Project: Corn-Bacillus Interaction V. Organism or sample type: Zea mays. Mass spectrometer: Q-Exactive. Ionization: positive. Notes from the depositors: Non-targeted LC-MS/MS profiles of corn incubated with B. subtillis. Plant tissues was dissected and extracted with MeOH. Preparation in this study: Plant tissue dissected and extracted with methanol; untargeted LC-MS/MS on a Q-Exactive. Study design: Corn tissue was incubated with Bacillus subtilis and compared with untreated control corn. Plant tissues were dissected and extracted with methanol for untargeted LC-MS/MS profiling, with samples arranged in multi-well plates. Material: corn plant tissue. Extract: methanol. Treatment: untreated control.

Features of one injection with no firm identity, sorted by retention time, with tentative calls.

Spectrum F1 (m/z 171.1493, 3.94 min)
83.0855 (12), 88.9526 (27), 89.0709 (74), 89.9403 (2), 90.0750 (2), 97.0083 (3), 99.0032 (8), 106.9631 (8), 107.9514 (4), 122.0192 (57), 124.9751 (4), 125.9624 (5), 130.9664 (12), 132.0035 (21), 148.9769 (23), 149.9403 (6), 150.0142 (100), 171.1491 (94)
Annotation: Ion formula probably C9H19N2O+. This spectrum alone may not be enough to confirm it. Much of the strong signal is not assigned to this ion.

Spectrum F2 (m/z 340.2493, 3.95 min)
80.9483 (2), 81.0706 (5, C6H9+), 93.0706 (2), 95.0865 (5, C7H11+), 109.1012 (13, C8H13+), 119.0867 (4), 122.0610 (2), 137.0974 (4), 154.1226 (30, C9H16NO+), 155.1283 (2), 173.1201 (2), 186.1488 (100, C10H20NO2+), 187.1523 (15), 229.1469 (6), 264.1992 (2), 296.2245 (2), 324.2166 (16, C18H30NO4+ loss of CH4), 340.2512 (6, C19H34NO4+ precursor)
Annotation: Ion formula probably C19H34NO4+. This scan alone may not settle the call.

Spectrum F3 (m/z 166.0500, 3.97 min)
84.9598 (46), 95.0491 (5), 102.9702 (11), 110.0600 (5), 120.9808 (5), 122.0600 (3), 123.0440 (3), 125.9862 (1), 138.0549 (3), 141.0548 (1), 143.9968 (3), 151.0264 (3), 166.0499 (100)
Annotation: Probably not a sample metabolite as such: calcium adduct ion, CaC2H12N3O3+.
